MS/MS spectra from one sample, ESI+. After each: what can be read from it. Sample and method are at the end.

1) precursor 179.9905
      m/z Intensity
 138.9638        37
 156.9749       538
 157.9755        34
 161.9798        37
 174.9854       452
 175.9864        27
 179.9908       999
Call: Reads as inorganic or metal-containing ion. Observed at 14 s.

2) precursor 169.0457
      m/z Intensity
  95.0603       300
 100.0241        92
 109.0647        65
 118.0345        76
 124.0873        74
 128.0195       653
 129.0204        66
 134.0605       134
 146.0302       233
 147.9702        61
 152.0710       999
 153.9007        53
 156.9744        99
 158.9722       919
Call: Probably not a sample metabolite as such: magnesium adduct ion, MgC5H9N2O3+. A better scan would help confirm this. Observed at 15 s.

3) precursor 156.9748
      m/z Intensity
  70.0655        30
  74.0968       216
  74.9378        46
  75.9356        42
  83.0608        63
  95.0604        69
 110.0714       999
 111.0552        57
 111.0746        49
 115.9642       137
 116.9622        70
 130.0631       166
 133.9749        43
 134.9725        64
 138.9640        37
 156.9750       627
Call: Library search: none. No formula scored well. Observed at 15 s.

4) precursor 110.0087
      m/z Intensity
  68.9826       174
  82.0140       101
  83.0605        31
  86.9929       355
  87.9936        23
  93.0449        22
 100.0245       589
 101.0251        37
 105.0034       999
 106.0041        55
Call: Probably not a sample metabolite as such: magnesium adduct ion, MgC3H4NO2+. Observed at 15 s.

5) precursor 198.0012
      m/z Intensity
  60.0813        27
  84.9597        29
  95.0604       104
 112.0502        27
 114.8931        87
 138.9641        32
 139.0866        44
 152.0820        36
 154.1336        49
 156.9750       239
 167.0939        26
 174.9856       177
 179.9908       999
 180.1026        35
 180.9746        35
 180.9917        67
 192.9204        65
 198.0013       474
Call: Ion C5H5NNaO6+, likely [M+Na]+ of C5H5NO6; structure open. Observed at 15 s.
Possible structures for C5H5NO6 [M+Na]+ (probability): N=C(C(=O)O)C(C(=O)O)C(=O)O (in silico) (0.11); O=C1NC(=O)C(O)(O)C(O)=C1O (in silico) (0.04); other (0.85)
Peak formulas, by exact mass: 156.9750 C3H2NaO6+ loss of C2H3N; 179.9908 C5H3NNaO5+ loss of H2O; 198.0013 C5H5NNaO6+ precursor

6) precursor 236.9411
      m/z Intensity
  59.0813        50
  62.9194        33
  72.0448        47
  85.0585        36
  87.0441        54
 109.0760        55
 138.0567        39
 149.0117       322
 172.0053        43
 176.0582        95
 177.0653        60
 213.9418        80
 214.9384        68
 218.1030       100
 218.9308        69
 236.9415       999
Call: Reads as inorganic or metal-containing ion. A better scan would help confirm this. Observed at 16 s.

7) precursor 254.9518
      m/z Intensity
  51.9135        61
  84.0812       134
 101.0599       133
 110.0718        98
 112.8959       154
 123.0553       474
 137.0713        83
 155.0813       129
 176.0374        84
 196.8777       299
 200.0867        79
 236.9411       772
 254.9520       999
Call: Reads as inorganic or metal-containing ion. A better scan would help confirm this. Observed at 16 s.

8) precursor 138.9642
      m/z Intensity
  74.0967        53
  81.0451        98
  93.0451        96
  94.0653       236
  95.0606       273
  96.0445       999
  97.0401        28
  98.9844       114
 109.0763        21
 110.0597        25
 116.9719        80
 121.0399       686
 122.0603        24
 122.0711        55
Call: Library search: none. No formula scored well. Observed at 16 s.

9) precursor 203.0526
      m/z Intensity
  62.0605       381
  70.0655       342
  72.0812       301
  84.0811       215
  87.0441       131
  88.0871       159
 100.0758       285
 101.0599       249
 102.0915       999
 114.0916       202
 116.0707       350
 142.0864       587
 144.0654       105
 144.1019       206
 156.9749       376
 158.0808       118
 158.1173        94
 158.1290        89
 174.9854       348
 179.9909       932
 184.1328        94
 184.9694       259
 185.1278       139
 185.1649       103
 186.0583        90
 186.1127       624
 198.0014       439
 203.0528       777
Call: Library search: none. No formula scored well. Low-mass fragments fit 101.0599 C5H9O2+, 87.0441 C4H7O2+. Observed at 16 s.

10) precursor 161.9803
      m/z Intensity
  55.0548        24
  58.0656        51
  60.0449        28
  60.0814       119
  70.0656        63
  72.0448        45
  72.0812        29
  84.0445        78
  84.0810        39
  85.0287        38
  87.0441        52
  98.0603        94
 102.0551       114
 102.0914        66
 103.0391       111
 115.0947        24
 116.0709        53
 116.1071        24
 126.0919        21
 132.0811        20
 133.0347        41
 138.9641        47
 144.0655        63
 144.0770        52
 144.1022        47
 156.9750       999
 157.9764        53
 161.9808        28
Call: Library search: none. No formula scored well. Observed at 16 s.

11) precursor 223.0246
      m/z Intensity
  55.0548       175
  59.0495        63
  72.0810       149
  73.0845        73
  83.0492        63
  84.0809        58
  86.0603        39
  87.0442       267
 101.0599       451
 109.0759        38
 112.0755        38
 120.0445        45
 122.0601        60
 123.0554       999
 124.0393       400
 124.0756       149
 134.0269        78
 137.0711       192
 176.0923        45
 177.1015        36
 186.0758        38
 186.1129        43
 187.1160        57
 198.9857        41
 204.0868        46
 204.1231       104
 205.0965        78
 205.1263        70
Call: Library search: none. No formula scored well. Observed at 17 s.

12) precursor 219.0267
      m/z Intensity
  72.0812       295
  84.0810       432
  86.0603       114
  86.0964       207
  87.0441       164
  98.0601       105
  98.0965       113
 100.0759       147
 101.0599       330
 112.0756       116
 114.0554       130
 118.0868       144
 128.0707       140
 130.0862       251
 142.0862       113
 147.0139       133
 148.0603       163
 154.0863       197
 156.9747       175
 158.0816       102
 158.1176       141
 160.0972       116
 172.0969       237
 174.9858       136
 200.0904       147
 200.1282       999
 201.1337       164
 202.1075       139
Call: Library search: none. No formula scored well. Low-mass fragments fit 114.0554 C5H8NO2+, 86.0603 C4H8NO+. Observed at 17 s.

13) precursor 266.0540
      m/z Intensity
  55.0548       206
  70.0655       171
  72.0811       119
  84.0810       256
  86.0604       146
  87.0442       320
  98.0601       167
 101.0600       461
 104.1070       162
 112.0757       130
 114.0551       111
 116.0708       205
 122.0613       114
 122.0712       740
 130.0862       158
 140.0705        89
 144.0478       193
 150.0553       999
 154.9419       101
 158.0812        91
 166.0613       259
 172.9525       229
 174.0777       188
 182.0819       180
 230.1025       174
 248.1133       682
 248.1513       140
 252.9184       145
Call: Tentatively Deoxycytidine, N=c1ccn(C2CC(O)C(CO)O2)c(O)n1 (C9H13N3O4, [M+K]+). A better scan would help confirm this. Observed at 18 s.
Possible structures for C9H13N3O4 [M+K]+ (probability): Deoxycytidine, N=c1ccn(C2CC(O)C(CO)O2)c(O)n1 (0.55); other (0.45)
Peak formulas, by exact mass: 55.0548 C4H7+; 70.0655 C4H8N+ loss of C5H5KN2O4; 72.0811 C4H10N+ loss of C5H3KN2O4; 84.0810 C5H10N+ loss of C4H3KN2O4; 86.0604 C4H8NO+ loss of C5H5KN2O3; 87.0442 C4H7O2+ loss of C5H6KN3O2; 98.0601 C5H8NO+ loss of C4H5KN2O3; 101.0600 C5H9O2+ loss of C4H4KN3O2; 112.0757 C6H10NO+ loss of C3H3KN2O3; 114.0551 C5H8NO2+ loss of C4H5KN2O2; 116.0708 C5H10NO2+ loss of C4H3KN2O2; 122.0712 C6H8N3+ loss of C3H5KO4; 130.0862 C6H12NO2+ loss of C3HKN2O2; 140.0705 C7H10NO2+ loss of C2H3KN2O2; 150.0553 C8H8NO2+ loss of CH5KN2O2; 158.0812 C7H12NO3+ loss of C2HKN2O; 166.0613 C7H8N3O2+ loss of C2H5KO2; 182.0819 C9H12NO3+ loss of HKN2O

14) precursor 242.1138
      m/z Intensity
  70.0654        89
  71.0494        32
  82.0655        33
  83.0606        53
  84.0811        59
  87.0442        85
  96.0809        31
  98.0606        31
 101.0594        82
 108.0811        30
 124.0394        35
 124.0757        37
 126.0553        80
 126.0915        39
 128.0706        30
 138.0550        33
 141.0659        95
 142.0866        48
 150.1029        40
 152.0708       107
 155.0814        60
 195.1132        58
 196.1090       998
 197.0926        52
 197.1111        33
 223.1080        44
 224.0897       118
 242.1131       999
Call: Ion C10H16N3O4+, likely [M+H]+ of C10H15N3O4; structure open. Likely class: Carboxylic acids and derivatives. Observed at 21 s.
Peak formulas, by exact mass: 70.0654 C4H8N+ loss of C6H8N2O4; 83.0606 C4H7N2+ loss of C6H9NO4; 84.0811 C5H10N+ loss of C5H6N2O4; 87.0442 C4H7O2+ loss of C6H9N3O2; 101.0594 C5H9O2+ loss of C5H7N3O2; 126.0553 C6H8NO2+ loss of C4H8N2O2; 141.0659 C6H9N2O2+ loss of C4H7NO2; 142.0866 C7H12NO2+ loss of C3H4N2O2; 152.0708 C8H10NO2+ loss of C2H6N2O2; 155.0814 C7H11N2O2+ loss of C3H5NO2; 196.1090 C9H14N3O2+ loss of CH2O2; 197.0926 C9H13N2O3+ loss of CH3NO; 242.1131 C10H16N3O4+ precursor

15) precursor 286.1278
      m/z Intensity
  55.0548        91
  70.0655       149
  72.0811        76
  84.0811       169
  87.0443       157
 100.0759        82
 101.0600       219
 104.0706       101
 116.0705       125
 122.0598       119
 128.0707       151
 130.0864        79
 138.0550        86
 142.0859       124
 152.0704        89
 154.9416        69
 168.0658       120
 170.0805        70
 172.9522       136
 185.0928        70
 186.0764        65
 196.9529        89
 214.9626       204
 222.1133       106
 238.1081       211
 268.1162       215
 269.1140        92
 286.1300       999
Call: Ion formula probably C13H20NO6+. Observed at 22 s.
Peak formulas, by exact mass: 55.0548 C4H7+; 70.0655 C4H8N+; 72.0811 C4H10N+; 84.0811 C5H10N+; 87.0443 C4H7O2+ loss of C9H13NO4; 100.0759 C5H10NO+ loss of C8H10O5; 101.0600 C5H9O2+ loss of C8H11NO4; 104.0706 C4H10NO2+ loss of C9H10O4; 116.0705 C5H10NO2+ loss of C8H10O4; 122.0598 C7H8NO+ loss of C6H12O5; 128.0707 C6H10NO2+ loss of C7H10O4; 130.0864 C6H12NO2+ loss of C7H8O4; 138.0550 C7H8NO2+ loss of C6H12O4; 142.0859 C7H12NO2+ loss of C6H8O4; 152.0704 C8H10NO2+ loss of C5H10O4; 168.0658 C8H10NO3+ loss of C5H10O3; 170.0805 C8H12NO3+ loss of C5H8O3; 186.0764 C8H12NO4+ loss of C5H8O2; 222.1133 C12H16NO3+ loss of CH2O2 + H2O; 238.1081 C12H16NO4+ loss of CH4O2; 286.1300 C13H20NO6+ precursor

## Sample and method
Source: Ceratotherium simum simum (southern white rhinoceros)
Acquired on: Q Exactive
Preparation in this study: Feces extracted with methanol-water (1:1); C18 reverse-phase UHPLC; Thermo Q Exactive, positive ESI, data-dependent LC-MS/MS.
Material: feces
Health: healthy
Method: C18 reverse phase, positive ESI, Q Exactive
Setting: zoo
Latitude and longitude as deposited: 32.88 N, 117.23 W
Extract: methanol-water (1:1)
Sex: female
Project: SD Zoo - Rhino fecal samples 2019
